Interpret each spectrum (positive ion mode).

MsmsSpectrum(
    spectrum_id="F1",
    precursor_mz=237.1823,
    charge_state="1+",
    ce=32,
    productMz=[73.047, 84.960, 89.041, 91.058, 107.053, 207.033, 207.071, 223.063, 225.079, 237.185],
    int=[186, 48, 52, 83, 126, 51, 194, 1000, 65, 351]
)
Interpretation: Reads as siloxane background ion. (p = 0.95) The spectrum may be mixed. tR 12.7 min.

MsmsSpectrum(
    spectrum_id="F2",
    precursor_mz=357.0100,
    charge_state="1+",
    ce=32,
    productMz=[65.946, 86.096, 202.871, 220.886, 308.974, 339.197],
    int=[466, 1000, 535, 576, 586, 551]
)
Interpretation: Reads as inorganic or metal-containing ion. (p = 0.65) The spectrum may be mixed. tR 12.7 min.

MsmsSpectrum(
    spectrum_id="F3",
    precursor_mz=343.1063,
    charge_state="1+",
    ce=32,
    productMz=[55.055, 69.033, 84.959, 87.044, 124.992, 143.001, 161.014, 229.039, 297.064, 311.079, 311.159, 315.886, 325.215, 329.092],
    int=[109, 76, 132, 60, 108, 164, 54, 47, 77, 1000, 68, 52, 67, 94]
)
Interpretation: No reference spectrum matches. No confident formula. Neutral losses: CH4O to 311.079. Small ions: 87.044 C4H7O2+, 69.033 C4H5O+, 55.055 C4H7+. The spectrum may be mixed. tR 12.8 min.

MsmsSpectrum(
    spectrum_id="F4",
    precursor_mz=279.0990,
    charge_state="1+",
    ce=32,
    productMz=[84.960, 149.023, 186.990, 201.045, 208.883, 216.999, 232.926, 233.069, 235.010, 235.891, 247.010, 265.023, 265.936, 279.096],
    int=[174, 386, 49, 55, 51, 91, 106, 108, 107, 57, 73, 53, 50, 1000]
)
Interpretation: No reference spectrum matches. No confident formula. tR 12.8 min.

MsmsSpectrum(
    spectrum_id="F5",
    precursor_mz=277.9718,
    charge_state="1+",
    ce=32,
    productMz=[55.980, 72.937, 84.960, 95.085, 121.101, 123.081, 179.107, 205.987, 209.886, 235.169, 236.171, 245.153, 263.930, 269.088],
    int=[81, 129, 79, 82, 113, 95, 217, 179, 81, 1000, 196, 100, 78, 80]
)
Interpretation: Reads as inorganic or metal-containing ion. A better scan would help confirm this. (p = 0.78) The spectrum may be mixed. tR 12.7 min.

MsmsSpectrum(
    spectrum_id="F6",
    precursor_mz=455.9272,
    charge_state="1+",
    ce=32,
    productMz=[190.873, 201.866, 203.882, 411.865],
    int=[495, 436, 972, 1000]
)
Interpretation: Reads as inorganic or metal-containing ion. (p = 0.65). tR 12.8 min.

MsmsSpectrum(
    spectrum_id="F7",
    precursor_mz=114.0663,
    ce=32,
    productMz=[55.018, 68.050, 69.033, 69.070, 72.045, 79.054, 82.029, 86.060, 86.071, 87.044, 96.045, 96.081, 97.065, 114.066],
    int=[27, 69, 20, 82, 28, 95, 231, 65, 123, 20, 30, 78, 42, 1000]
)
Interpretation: Assigned ions: 86.071 C3H8N3+, 72.045 C3H6NO+, 55.018 C3H3O+. The ion is C4H8N3O+. The spectrum may be mixed. tR 12.7 min.

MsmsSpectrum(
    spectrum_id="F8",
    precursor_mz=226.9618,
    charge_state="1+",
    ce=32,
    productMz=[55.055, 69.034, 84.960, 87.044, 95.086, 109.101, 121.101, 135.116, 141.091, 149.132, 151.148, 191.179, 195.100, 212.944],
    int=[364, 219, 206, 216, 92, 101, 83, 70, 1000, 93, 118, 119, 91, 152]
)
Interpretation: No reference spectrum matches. No confident formula. The spectrum may be mixed. tR 12.7 min.

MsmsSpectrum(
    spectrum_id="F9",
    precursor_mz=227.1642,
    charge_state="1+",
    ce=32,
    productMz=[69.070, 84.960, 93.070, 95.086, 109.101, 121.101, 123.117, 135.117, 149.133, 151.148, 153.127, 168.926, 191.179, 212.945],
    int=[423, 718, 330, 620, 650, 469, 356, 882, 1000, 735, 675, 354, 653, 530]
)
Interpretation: Fragments: 153.127 C10H17O+, 151.148 C11H19+, 149.133 C11H17+, 135.117 C10H15+, 109.101 C8H13+, 95.086 C7H11+. Likely formula C13H22O3 ([M+H]+, ion C13H23O3+). (p = 0.76) The spectrum may be mixed. tR 12.7 min.
Structure candidates for C13H22O3 [M+H]+, most likely first: 42% Methyl dihydrojasmonate, CCCCCC1C(=O)CCC1CC(=O)OC; 58% not listed

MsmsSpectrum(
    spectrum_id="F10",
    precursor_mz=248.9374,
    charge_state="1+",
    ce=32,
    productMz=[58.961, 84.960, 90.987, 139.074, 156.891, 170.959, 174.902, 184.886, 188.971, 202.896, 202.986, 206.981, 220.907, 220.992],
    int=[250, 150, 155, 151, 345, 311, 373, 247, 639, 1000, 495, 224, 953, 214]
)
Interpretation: Reads as inorganic or metal-containing ion. (p = 0.80) The spectrum may be mixed. tR 12.7 min.

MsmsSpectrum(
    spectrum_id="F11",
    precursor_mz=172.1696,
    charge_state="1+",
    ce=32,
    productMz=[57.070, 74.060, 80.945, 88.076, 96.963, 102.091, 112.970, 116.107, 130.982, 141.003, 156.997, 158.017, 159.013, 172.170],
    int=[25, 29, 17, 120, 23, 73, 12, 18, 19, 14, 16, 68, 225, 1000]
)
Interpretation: Fragments: 102.091 C5H12NO+, 88.076 C4H10NO+, 74.060 C3H8NO+. The ion is C10H22NO+. tR 12.8 min.

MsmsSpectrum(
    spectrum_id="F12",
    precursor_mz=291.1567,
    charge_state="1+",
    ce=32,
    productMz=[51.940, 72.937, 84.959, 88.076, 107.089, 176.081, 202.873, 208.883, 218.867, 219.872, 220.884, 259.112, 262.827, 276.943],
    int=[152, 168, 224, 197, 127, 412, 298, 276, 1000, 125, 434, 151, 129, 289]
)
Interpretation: Reads as inorganic or metal-containing ion. (p = 0.80). tR 12.7 min.

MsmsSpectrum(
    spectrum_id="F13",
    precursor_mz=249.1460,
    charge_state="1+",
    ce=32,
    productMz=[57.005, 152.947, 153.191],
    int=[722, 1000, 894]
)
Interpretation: The ion is C13H22NaO3+. Another ion of the same compound would help confirm this. The spectrum may be mixed. tR 12.7 min.

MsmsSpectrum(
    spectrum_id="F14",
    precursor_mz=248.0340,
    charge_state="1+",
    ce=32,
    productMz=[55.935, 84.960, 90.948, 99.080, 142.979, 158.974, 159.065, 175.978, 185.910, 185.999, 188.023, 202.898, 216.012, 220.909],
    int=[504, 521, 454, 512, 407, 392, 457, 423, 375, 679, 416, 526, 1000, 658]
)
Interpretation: Reads as inorganic or metal-containing ion. (p = 0.80). tR 12.7 min.

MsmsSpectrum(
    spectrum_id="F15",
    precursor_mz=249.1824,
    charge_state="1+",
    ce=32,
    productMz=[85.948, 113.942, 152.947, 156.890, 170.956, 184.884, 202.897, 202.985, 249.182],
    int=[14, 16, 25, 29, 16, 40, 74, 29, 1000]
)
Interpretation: Reads as inorganic or metal-containing ion. A better scan would help confirm this. (p = 0.78) The spectrum may be mixed. tR 12.7 min.

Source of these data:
Organism: Homo sapiens
Instrument: Thermo Q Exactive HF-X Orbitrap
Study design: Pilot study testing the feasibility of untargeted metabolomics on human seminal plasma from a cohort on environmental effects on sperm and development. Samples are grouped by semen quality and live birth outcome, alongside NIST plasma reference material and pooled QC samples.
Sample: material: seminal plasma; clinical group: normal semen quality; birth outcome: Not-live birth; chromatography: Reversed phase; Acquity UPLC HSS T3 C18 (100 x 2.1mm, 1.8um); seminal quality: NSQ
Data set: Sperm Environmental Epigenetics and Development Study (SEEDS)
